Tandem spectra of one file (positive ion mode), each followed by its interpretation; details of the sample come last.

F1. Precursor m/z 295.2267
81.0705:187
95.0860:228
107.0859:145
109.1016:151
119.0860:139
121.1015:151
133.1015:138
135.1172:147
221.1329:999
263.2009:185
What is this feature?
Ion formula C18H31O3+; adduct and structure open. Confidence 1.00. RT 636 s.
Fragment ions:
m/z 81.0705 C6H9+
m/z 95.0860 C7H11+
m/z 107.0859 C8H11+
m/z 109.1016 C8H13+
m/z 119.0860 C9H11+
m/z 135.1172 C10H15+
m/z 263.2009 C17H27O2+ (CH4O lost)

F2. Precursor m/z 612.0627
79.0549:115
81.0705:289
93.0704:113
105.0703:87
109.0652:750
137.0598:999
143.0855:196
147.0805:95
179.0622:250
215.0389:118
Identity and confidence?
By mass alone: 147.0805 C10H11O+, 143.0855 C11H11+, 109.0652 C7H9O+, 105.0703 C8H9+, 93.0704 C7H9+, 81.0705 C6H9+, 79.0549 C6H7+. RT 646 s.

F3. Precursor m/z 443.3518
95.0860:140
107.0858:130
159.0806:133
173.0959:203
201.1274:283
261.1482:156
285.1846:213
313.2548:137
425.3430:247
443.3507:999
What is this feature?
Losses from the precursor: H2O to 425.3430. By mass alone: 159.0806 C11H11O+, 107.0858 C8H11+, 95.0860 C7H11+. RT 660 s.

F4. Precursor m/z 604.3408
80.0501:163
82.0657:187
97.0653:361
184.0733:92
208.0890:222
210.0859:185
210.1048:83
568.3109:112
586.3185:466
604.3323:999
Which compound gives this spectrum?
By mass alone: 97.0653 C6H9O+, 82.0657 C5H8N+, 80.0501 C5H6N+. RT 604 s.

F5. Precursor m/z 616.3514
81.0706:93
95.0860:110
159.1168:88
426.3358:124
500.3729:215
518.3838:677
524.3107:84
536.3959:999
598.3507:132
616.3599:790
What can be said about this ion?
Losses from the precursor: SO3 to 536.3959. Candidate ion formulas, none certain: C31H54NO9S+ (score 0.67, explains 91%). Under C31H54NO9S+: assigned ions: 536.3959 C31H54NO6+, 159.1168 C12H15+, 95.0860 C7H11+, 81.0706 C6H9+. RT 674 s.

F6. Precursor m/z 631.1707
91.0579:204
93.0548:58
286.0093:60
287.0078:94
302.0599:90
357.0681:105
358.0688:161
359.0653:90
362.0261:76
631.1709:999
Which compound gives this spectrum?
By mass alone: 93.0548 C3H9O3+. RT 779 s.

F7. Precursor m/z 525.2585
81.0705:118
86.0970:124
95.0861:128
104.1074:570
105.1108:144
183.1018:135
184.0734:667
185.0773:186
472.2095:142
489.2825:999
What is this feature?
Losses from the precursor: HCl to 489.2825. By mass alone: 104.1074 C5H14NO+, 95.0861 C7H11+, 86.0970 C5H12N+, 81.0705 C6H9+. Often a marker: 104.1074 (choline); isomers are possible. RT 653 s.

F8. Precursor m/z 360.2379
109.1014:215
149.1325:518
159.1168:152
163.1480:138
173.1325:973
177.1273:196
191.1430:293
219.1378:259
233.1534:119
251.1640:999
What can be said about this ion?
Likely formula C18H30O6 ([M+NH4]+, ion C18H34NO6+). Confidence 0.99. RT 611 s.
Fragment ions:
m/z 109.1014 C8H13+
m/z 149.1325 C11H17+
m/z 159.1168 C12H15+
m/z 163.1480 C12H19+
m/z 173.1325 C13H17+
m/z 177.1273 C12H17O+
m/z 191.1430 C13H19O+
m/z 233.1534 C15H21O2+

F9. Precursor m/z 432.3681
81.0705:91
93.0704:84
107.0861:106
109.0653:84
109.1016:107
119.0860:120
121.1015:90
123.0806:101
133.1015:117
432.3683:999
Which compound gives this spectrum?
Ion formula probably C24H50NO5+. Confidence 0.56. RT 615 s.
Fragment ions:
m/z 81.0705 C6H9+
m/z 93.0704 C7H9+
m/z 107.0861 C8H11+
m/z 109.0653 C7H9O+
m/z 109.1016 C8H13+
m/z 119.0860 C9H11+
m/z 123.0806 C8H11O+
m/z 432.3683 precursor

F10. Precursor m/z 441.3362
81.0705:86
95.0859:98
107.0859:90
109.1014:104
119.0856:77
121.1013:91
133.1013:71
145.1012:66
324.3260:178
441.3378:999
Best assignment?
Ion formula C29H45O3+; adduct and structure open. Confidence 0.97. RT 645 s.
Fragment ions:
m/z 81.0705 C6H9+
m/z 95.0859 C7H11+
m/z 107.0859 C8H11+
m/z 109.1014 C8H13+
m/z 119.0856 C9H11+
m/z 441.3378 precursor

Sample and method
Source given for the study: environmental samples
Instrument: Q Exactive
Preparation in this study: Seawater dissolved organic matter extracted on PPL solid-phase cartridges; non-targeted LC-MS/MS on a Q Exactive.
Extract: PPL solid-phase extraction
Material: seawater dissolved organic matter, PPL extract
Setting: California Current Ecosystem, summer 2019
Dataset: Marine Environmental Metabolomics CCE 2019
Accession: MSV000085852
